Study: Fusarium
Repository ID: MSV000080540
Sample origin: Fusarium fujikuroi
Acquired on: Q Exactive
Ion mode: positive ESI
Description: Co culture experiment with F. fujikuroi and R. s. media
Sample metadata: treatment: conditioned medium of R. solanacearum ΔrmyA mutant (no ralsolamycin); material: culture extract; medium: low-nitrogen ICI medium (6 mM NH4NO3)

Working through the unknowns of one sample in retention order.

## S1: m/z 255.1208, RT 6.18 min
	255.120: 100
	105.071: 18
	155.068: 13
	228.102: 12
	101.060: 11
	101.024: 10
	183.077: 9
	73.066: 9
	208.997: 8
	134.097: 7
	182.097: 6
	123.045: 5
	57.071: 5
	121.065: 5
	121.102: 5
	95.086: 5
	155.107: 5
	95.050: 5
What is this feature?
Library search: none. No confident formula. Low-mass fragments fit 134.097 C9H12N+, 105.071 C8H9+, 101.060 C5H9O2+, 101.024 C4H5O3+, 95.086 C7H11+, 73.066 C4H9O+.

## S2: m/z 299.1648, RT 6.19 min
	139.073: 100
	121.065: 52 "C8H9O+ loss of C11H14O2"
	101.061: 42 "C5H9O2+ loss of C14H14O"
	281.154: 26 "C19H21O2+ loss of H2O"
	111.045: 25 "C6H7O2+ loss of C13H16O"
	151.073: 23
	237.165: 22 "C18H21+ loss of CH2O3"
	105.071: 22 "C8H9+ loss of C11H14O3"
	193.102: 22 "C15H13+ loss of C4H10O3"
	253.159: 20 "C18H21O+ loss of CH2O2"
	73.066: 16 "C4H9O+"
	109.102: 16 "C8H13+ loss of C11H10O3"
	207.118: 16 "C16H15+ loss of C3H8O3"
	299.163: 15 "C19H23O3+ (precursor)"
	225.164: 15 "C17H21+ loss of C2H2O3"
	81.071: 13 "C6H9+"
	115.076: 13 "C6H11O2+ loss of C13H12O"
	93.071: 13 "C7H9+"
Best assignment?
Ion formula probably C19H23O3+. Estimated probability 0.65.

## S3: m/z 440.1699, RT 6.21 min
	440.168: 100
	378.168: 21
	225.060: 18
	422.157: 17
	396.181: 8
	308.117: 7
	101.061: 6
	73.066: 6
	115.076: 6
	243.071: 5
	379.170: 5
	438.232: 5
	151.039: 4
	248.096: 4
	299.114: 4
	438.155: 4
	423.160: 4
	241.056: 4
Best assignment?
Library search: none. No confident formula. Losses from the precursor: CO2 to 396.181. Low-mass fragments fit 115.076 C6H11O2+, 101.061 C5H9O2+.

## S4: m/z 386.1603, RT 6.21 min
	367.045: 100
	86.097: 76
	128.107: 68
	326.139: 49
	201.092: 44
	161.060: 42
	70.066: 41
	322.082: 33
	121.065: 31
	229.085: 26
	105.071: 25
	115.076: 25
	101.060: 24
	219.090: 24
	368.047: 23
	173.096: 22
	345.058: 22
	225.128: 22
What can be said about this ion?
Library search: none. No confident formula. Losses from the precursor: C2H4O2 to 326.139. Low-mass fragments fit 128.107 C7H14NO+, 121.065 C8H9O+, 115.076 C6H11O2+, 105.071 C8H9+, 101.060 C5H9O2+, 86.097 C5H12N+.

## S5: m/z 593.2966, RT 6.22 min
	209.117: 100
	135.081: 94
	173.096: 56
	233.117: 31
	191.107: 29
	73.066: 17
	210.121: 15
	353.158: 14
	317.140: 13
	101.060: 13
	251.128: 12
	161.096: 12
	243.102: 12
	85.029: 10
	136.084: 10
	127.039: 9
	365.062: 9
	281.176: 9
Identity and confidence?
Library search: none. No confident formula. Low-mass fragments fit 135.081 C9H11O+, 127.039 C6H7O3+, 101.060 C5H9O2+, 85.029 C4H5O2+.

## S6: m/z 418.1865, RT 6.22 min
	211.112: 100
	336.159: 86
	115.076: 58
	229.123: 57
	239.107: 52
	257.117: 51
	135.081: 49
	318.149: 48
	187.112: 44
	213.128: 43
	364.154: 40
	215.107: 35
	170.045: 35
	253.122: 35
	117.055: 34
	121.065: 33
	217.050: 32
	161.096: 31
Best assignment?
Probably not a sample metabolite as such: calcium adduct ion, CaC16H32N3O7+. Estimated probability 0.59.

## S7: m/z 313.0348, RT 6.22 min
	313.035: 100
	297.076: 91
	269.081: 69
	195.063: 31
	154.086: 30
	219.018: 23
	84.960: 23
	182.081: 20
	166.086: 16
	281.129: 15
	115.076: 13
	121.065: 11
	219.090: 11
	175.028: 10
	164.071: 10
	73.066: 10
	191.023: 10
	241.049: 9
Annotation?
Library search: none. No confident formula. Low-mass fragments fit 73.066 C4H9O+.

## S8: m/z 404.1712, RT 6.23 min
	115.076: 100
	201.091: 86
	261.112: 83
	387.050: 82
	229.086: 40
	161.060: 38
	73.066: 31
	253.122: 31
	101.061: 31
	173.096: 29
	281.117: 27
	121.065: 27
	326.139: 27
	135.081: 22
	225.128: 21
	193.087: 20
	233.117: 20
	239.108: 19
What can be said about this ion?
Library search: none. Candidate ion formulas, none certain: C21H26NO7+ (score 0.41, explains 89%). Low-mass fragments fit 135.081 C9H11O+, 121.065 C8H9O+, 115.076 C6H11O2+, 101.061 C5H9O2+, 73.066 C4H9O+.

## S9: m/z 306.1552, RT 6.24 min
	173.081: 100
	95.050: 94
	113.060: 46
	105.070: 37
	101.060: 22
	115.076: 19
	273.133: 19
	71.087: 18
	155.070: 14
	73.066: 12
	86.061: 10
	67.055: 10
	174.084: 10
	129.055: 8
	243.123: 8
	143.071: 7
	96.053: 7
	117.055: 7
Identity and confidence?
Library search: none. Candidate ion formulas, none certain: C13H24NO7+ (score 0.77, explains 93%). Assuming C13H24NO7+: fragment formulas: 243.123 C12H19O5+, 173.081 C8H13O4+, 155.070 C8H11O3+, 143.071 C7H11O3+, 129.055 C6H9O3+, 117.055 C5H9O3+, 115.076 C6H11O2+, 113.060 C6H9O2+, 105.070 C8H9+, 101.060 C5H9O2+, 95.050 C6H7O+, 73.066 C4H9O+, 71.087 C5H11+, 67.055 C5H7+.

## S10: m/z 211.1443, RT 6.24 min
	211.145: 100 "C11H19N2O2+ (precursor)"
	171.102: 99
	99.045: 75 "C5H7O2+ loss of C6H12N2"
	86.097: 36 "C5H12N+ loss of C6H7NO2"
	125.097: 29 "C8H13O+ loss of C3H6N2O"
	73.066: 22 "C4H9O+ loss of C7H10N2O"
	153.091: 19 "C9H13O2+ loss of C2H6N2"
	107.086: 16 "C8H11+ loss of C3H8N2O2"
	70.066: 15 "C4H8N+ loss of C7H11NO2"
	109.102: 15 "C8H13+ loss of C3H6N2O2"
	83.050: 12 "C5H7O+ loss of C6H12N2O"
	117.055: 12
	71.050: 11 "C4H7O+ loss of C7H12N2O"
	172.105: 8
	135.081: 7 "C9H11O+ loss of C2H8N2O"
	98.061: 6 "C5H8NO+ loss of C6H11NO"
	183.150: 6 "C10H19N2O+ loss of CO"
	83.086: 5 "C6H11+ loss of C5H8N2O2"
Best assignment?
Ion formula probably C11H19N2O2+. This scan alone may not settle the call. Estimated probability 0.85.

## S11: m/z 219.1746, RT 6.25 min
	219.174: 100 "C15H23O+ (precursor)"
	159.117: 77 "C12H15+ loss of C3H8O"
	121.029: 44
	101.060: 38
	205.159: 36 "C14H21O+ loss of CH2"
	73.066: 31 "C4H9O+ loss of C11H14"
	121.065: 15 "C8H9O+ loss of C7H14"
	160.120: 11
	91.055: 10 "C7H7+ loss of C8H16O"
	187.112: 9
	203.143: 8 "C14H19O+ loss of CH4"
	135.117: 7 "C10H15+ loss of C5H8O"
	161.133: 7 "C12H17+ loss of C3H6O"
	119.086: 6 "C9H11+ loss of C6H12O"
	131.086: 6 "C10H11+ loss of C5H12O"
	115.076: 6
	133.102: 5 "C10H13+ loss of C5H10O"
	206.163: 5
Annotation?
Ion formula probably C15H23O+. Estimated probability 0.78.

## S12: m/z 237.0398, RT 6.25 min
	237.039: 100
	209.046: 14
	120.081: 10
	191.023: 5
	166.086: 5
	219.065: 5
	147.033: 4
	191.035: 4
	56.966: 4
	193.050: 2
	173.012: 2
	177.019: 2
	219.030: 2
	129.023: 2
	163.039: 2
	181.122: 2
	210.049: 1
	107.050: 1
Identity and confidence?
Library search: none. No confident formula. Losses from the precursor: CO to 209.046, CO2 to 193.050, CH2O2 to 191.035, C2H4O2 to 177.019. Low-mass fragments fit 107.050 C7H7O+.

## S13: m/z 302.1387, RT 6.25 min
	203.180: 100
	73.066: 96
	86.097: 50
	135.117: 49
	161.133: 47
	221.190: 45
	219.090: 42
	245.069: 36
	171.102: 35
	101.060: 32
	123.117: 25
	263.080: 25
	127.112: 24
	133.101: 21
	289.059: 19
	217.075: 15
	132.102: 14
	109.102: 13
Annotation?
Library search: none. No confident formula. Low-mass fragments fit 161.133 C12H17+, 135.117 C10H15+, 133.101 C10H13+, 132.102 C6H14NO2+, 127.112 C8H15O+, 123.117 C9H15+, 109.102 C8H13+, 101.060 C5H9O2+, 86.097 C5H12N+, 73.066 C4H9O+.

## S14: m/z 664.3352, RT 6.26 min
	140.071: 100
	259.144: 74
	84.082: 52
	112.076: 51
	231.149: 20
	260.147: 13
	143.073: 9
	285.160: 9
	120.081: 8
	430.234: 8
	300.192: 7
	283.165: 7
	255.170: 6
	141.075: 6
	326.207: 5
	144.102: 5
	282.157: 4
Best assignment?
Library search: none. No confident formula. Low-mass fragments fit 140.071 C7H10NO2+, 120.081 C8H10N+, 112.076 C6H10NO+, 84.082 C5H10N+.

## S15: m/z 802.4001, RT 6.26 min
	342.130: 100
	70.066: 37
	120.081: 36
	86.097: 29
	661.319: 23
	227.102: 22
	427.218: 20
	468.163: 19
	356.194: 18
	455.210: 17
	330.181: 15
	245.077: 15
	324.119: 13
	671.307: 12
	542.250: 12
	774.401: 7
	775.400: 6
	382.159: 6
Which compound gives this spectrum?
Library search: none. No confident formula. Low-mass fragments fit 120.081 C8H10N+, 86.097 C5H12N+.

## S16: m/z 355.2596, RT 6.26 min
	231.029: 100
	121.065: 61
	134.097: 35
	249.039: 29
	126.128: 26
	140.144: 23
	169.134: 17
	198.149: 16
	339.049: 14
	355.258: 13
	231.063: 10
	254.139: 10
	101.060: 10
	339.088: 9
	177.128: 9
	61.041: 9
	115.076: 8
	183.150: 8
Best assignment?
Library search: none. No confident formula. Low-mass fragments fit 140.144 C9H18N+, 134.097 C9H12N+, 126.128 C8H16N+, 121.065 C8H9O+, 115.076 C6H11O2+, 101.060 C5H9O2+.

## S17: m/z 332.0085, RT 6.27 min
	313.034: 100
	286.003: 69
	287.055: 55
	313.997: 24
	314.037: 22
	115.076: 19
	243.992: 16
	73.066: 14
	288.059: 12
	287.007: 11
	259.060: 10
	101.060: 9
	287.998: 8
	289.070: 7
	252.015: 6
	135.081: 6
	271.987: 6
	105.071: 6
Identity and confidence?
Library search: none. No confident formula. Low-mass fragments fit 115.076 C6H11O2+, 105.071 C8H9+, 101.060 C5H9O2+, 73.066 C4H9O+.

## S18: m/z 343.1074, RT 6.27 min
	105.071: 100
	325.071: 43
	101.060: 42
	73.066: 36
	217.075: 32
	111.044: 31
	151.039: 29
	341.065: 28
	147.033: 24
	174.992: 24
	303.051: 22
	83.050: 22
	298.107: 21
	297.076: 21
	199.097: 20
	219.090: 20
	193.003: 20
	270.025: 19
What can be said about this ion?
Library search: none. No confident formula. Low-mass fragments fit 111.044 C6H7O2+, 105.071 C8H9+, 101.060 C5H9O2+, 83.050 C5H7O+, 73.066 C4H9O+.

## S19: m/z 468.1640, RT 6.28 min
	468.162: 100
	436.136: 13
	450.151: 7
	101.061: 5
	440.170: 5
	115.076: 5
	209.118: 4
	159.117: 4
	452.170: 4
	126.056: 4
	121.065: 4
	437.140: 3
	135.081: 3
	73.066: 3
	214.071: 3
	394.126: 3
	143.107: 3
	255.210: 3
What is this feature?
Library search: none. No confident formula. Losses from the precursor: CO to 440.170. Low-mass fragments fit 159.117 C12H15+, 143.107 C8H15O2+, 135.081 C9H11O+, 126.056 C6H8NO2+, 121.065 C8H9O+, 115.076 C6H11O2+, 101.061 C5H9O2+.

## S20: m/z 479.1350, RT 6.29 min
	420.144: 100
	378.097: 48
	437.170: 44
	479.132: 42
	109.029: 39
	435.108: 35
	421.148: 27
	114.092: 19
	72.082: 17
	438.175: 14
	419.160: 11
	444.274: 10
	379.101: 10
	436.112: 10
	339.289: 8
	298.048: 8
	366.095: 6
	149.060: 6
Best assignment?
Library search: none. No confident formula. Low-mass fragments fit 114.092 C6H12NO+, 109.029 C6H5O2+.

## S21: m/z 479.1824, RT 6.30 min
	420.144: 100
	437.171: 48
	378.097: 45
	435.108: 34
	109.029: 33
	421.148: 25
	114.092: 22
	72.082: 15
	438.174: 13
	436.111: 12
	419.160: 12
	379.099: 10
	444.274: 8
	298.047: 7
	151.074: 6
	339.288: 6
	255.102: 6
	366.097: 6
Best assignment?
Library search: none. No confident formula. Low-mass fragments fit 114.092 C6H12NO+, 109.029 C6H5O2+.

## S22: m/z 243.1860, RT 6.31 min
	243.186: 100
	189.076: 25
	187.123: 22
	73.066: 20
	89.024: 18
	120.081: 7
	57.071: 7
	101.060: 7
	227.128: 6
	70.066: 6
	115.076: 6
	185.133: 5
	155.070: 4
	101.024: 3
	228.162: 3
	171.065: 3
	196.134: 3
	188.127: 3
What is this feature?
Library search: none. No confident formula. Losses from the precursor: C4H8 to 187.123. Low-mass fragments fit 120.081 C8H10N+, 70.066 C4H8N+.

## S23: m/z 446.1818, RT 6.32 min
	271.096: 100
	428.170: 100
	396.144: 90
	243.101: 81 "C15H15O3+"
	285.112: 80 "C17H17O4+ loss of C6H11NO4"
	368.149: 73 "C18H24O8+•"
	303.123: 71 "C17H19O5+ loss of C6H9NO3"
	350.139: 67 "C21H20NO4+ loss of C2H8O4"
	255.102: 64 "C16H15O3+ loss of C7H13NO5"
	167.070: 62 "C9H11O3+"
	253.086: 61 "C16H13O3+ loss of C7H15NO5"
	308.129: 57 "C19H18NO3+ loss of C4H10O5"
	201.091: 57 "C13H13O2+"
	378.133: 56 "C22H20NO5+ loss of CH8O3"
	139.076: 51 "C8H11O2+"
	326.140: 47 "C19H20NO4+ loss of C4H8O4"
	227.107: 44 "C15H15O2+"
	229.086: 43 "C14H13O3+"
Which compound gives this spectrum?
Ion formula probably C23H28NO8+. Estimated probability 0.79.

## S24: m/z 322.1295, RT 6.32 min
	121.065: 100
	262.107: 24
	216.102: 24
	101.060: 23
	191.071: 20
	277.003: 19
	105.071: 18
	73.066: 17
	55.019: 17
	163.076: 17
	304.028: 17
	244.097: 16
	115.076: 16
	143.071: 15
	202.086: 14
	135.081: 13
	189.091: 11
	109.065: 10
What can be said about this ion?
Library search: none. Candidate ion formulas, none certain: C16H20NO6+ (score 0.30, explains 85%). Low-mass fragments fit 143.071 C7H11O3+, 121.065 C8H9O+, 115.076 C6H11O2+, 109.065 C7H9O+, 105.071 C8H9+, 101.060 C5H9O2+, 73.066 C4H9O+.

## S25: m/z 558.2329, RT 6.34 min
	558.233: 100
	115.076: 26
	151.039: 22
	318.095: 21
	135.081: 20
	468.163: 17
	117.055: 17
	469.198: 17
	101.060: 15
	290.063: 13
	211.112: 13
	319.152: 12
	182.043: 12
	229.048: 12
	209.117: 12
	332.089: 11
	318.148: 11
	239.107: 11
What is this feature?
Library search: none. No confident formula. Low-mass fragments fit 135.081 C9H11O+, 117.055 C5H9O3+, 115.076 C6H11O2+, 101.060 C5H9O2+.
